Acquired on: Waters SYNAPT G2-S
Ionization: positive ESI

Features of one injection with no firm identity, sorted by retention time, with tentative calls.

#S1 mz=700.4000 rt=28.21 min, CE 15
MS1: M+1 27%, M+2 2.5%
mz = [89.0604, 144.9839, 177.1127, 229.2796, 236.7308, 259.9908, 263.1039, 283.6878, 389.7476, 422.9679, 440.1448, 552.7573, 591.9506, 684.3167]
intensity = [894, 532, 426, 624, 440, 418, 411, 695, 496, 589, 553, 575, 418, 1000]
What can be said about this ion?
Likely multiply charged ion. This ion alone may not settle the call. (p = 0.90)

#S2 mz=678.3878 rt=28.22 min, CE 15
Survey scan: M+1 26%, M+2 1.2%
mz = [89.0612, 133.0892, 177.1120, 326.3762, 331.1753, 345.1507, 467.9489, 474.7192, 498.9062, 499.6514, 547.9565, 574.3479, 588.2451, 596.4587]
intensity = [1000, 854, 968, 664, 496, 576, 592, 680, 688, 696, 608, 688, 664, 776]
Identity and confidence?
Likely multiply charged ion. This ion alone may not settle the call. (p = 0.90)

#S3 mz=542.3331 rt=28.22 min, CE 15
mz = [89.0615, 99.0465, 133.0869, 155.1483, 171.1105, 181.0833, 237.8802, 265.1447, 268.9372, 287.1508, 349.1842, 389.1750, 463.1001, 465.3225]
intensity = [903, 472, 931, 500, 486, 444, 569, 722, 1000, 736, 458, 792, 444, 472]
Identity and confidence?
Likely multiply charged ion. This ion alone may not settle the call. (p = 0.90) The spectrum may be mixed.

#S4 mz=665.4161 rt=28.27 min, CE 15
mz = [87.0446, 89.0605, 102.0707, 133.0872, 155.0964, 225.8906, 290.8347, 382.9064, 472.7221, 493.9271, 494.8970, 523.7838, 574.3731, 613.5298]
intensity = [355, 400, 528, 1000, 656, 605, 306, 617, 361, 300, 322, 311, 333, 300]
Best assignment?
Low-mass fragments fit 89.0605 C4H9O2+, 87.0446 C4H7O2+. Commonly read as 89.0605 (polyethylene glycol unit), though other structures fit. Formula: undetermined. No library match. The spectrum may be mixed.

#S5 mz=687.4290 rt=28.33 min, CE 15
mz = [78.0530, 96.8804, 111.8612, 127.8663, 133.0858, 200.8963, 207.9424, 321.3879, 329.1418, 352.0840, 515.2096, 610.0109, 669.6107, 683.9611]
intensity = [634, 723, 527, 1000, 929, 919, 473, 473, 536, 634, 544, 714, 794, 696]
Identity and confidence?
Likely multiply charged ion. This ion alone may not settle the call. (p = 0.90) The spectrum may be mixed.

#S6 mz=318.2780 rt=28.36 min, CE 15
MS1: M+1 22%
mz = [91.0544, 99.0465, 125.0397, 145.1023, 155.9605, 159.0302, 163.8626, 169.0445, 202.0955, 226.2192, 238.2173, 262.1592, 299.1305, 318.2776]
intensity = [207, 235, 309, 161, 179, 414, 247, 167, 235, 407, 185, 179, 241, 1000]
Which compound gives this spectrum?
Ion formula probably C21H36NO+. This spectrum alone may not be enough to confirm it. Some main peaks are unassigned, so the spectrum may be mixed.

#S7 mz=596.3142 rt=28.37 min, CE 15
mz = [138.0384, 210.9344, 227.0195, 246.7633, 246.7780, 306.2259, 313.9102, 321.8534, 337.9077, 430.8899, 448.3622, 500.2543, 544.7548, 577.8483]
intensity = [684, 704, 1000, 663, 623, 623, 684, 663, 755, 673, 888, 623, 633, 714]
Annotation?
Likely multiply charged ion. This ion alone may not settle the call. (p = 0.90) The spectrum may be mixed.

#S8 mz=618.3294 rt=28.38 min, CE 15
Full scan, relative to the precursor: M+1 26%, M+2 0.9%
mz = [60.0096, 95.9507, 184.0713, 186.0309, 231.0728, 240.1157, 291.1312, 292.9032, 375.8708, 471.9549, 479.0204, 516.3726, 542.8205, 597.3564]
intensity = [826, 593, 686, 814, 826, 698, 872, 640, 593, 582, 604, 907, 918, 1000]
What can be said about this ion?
Likely multiply charged ion. This ion alone may not settle the call. (p = 0.90)

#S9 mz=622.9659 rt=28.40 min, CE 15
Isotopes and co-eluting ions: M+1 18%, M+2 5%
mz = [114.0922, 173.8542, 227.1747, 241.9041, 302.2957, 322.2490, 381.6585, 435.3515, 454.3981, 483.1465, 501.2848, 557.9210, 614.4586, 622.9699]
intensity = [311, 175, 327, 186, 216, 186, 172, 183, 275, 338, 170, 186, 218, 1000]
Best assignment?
Likely multiply charged ion. This ion alone may not settle the call. (p = 0.90)

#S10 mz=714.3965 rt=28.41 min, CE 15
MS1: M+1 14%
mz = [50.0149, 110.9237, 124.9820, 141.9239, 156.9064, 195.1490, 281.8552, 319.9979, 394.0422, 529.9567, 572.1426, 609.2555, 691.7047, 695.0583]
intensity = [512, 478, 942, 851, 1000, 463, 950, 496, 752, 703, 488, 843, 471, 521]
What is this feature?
Likely multiply charged ion. This ion alone may not settle the call. (p = 0.90)

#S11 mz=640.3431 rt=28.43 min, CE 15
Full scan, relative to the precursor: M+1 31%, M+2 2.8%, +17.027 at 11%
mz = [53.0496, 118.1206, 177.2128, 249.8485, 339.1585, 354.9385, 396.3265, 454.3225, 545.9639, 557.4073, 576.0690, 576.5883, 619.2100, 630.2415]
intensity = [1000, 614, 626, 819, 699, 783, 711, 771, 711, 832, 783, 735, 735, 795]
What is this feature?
Likely multiply charged ion. This ion alone may not settle the call. (p = 0.90)

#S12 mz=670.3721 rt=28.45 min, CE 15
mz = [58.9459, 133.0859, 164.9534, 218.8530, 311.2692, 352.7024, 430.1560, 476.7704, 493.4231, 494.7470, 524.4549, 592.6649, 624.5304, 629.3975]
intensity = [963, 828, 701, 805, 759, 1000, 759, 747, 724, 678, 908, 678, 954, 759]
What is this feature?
Likely multiply charged ion. This ion alone may not settle the call. (p = 0.90) The spectrum may be mixed.

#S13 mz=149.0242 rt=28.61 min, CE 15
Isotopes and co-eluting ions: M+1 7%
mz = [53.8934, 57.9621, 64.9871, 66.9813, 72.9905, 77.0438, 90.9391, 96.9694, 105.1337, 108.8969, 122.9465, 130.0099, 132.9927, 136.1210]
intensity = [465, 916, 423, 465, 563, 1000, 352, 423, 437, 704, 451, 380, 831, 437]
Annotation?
Mass differences fit C3H9NO2 to 57.9621. Low-mass fragments fit 72.9905 C2HO3+. Formula: undetermined. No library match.

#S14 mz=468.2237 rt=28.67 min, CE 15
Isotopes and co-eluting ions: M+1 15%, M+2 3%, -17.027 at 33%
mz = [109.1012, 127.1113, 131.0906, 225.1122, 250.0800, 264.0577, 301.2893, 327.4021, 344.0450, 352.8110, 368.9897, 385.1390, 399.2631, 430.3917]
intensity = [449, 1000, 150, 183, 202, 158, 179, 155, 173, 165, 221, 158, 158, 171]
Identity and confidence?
Low-mass fragments fit 109.1012 C8H13+. Formula: undetermined. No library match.

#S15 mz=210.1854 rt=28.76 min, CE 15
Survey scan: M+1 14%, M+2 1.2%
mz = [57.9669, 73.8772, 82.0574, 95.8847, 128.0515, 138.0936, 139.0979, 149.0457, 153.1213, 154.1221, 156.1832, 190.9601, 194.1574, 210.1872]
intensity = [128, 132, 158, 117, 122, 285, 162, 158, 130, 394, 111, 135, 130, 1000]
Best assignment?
Mass differences fit C4H8 to 154.1221. Formula: undetermined. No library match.

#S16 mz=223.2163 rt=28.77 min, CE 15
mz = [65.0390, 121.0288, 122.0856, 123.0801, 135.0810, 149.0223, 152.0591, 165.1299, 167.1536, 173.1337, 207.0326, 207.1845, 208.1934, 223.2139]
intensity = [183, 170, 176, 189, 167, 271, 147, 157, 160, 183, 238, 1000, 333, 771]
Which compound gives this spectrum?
Low-mass fragments fit 65.0390 C5H5+. Formula: undetermined. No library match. The spectrum may be mixed.

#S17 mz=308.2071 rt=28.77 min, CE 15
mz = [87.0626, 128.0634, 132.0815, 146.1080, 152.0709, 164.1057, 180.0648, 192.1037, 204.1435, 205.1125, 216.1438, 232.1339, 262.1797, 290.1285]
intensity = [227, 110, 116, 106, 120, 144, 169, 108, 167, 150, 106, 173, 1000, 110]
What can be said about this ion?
Formula: undetermined. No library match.

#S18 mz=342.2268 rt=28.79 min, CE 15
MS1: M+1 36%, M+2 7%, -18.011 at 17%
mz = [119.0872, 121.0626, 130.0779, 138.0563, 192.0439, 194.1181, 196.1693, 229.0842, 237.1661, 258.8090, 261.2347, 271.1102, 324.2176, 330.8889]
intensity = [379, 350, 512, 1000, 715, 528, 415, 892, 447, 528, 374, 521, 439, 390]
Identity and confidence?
Mass differences fit H2O to 324.2176, C6H10O4 to 196.1693. Formula: undetermined. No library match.

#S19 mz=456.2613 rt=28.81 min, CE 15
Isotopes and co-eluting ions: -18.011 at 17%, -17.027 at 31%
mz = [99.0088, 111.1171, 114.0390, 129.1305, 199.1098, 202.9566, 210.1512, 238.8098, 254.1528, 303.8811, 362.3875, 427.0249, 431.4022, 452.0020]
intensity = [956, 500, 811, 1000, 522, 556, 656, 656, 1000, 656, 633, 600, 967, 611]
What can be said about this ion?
Low-mass fragments fit 111.1171 C8H15+, 99.0088 C4H3O3+. Formula: undetermined. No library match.

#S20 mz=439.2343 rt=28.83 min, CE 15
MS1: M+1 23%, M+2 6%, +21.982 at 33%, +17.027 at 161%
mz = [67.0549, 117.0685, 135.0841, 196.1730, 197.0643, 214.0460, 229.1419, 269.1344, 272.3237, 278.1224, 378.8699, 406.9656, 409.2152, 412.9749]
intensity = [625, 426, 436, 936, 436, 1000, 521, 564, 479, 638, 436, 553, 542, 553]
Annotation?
Low-mass fragments fit 67.0549 C5H7+. Formula: undetermined. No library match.

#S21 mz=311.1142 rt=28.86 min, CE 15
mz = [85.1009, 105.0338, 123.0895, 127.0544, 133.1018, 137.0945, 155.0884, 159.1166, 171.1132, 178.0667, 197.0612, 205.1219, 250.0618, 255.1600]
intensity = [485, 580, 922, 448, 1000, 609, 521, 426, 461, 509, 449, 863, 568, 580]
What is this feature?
Low-mass fragments fit 85.1009 C6H13+. Formula: undetermined. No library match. The spectrum may be mixed.

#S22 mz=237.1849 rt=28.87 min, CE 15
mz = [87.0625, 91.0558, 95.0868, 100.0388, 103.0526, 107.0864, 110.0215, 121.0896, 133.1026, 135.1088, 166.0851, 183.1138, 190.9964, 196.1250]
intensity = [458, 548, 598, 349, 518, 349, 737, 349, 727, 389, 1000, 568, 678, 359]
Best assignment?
Ion formula probably C15H25O2+. Some main peaks are unassigned, so the spectrum may be mixed. The spectrum may be mixed.

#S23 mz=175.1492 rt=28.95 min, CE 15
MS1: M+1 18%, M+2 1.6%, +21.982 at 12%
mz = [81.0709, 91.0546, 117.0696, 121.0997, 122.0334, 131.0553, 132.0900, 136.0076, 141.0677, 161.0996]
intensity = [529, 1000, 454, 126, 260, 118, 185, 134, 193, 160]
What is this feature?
Low-mass fragments fit 81.0709 C6H9+. Formula candidates: C13H19+, score 0.44. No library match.

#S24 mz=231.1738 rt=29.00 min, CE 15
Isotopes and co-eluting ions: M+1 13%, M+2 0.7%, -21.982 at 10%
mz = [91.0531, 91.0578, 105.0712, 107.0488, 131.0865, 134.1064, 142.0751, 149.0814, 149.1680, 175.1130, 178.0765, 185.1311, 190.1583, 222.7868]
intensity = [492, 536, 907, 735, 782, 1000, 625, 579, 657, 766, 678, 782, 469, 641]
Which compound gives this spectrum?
Ion formula probably C16H23O+. This ion alone may not settle the call. Some main peaks are unassigned, so the spectrum may be mixed.

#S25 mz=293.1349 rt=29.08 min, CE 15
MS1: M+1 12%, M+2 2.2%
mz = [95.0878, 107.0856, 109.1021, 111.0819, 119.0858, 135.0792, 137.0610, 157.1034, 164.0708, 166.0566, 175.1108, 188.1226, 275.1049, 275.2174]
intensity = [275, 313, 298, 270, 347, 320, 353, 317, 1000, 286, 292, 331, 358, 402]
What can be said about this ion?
Low-mass fragments fit 111.0819 C7H11O+, 109.1021 C8H13+, 107.0856 C8H11+. Formula: undetermined. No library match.

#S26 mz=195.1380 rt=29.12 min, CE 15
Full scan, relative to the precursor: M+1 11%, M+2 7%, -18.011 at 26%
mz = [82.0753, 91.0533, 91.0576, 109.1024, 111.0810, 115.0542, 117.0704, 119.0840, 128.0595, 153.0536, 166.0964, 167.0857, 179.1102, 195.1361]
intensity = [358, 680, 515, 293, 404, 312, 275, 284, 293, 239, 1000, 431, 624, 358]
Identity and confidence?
Ion formula probably C12H19O2+.

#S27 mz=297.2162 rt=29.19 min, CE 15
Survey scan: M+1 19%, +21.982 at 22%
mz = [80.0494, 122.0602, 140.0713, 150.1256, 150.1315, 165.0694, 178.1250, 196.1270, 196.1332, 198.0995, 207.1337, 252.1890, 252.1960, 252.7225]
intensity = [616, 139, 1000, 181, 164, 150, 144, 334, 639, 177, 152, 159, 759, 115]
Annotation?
Mass differences fit CH3NO to 252.1960. Formula candidates: C16H29N2O3+, score 0.53. Top candidate: [M+H]+ of C16H28N2O3. Assuming C16H29N2O3+: fragments: 252.1960 C15H26NO2+, 196.1332 C11H18NO2+, 150.1256 C10H16N+, 140.0713 C7H10NO2+, 122.0602 C7H8NO+, 80.0494 C5H6N+. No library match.

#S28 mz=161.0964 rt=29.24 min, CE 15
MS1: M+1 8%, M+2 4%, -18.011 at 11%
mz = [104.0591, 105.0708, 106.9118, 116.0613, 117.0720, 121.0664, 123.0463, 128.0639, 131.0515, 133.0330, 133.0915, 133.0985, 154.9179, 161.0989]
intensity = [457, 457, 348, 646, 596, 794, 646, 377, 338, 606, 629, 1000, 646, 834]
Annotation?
Formula: undetermined. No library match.

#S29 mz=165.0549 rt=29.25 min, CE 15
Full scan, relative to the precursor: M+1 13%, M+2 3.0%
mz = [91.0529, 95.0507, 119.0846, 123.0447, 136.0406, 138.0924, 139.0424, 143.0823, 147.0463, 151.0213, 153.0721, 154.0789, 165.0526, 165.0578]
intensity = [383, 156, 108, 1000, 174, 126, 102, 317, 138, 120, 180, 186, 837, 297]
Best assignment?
Ion formula probably C9H9O3+. (p = 0.68).
Assigned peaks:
  165.0526 C9H9O3+ (precursor)
  123.0447 C7H7O2+ (C2H2O lost)
  95.0507 C6H7O+ (C3H2O2 lost)
  91.0529 C7H7+ (C2H2O3 lost)
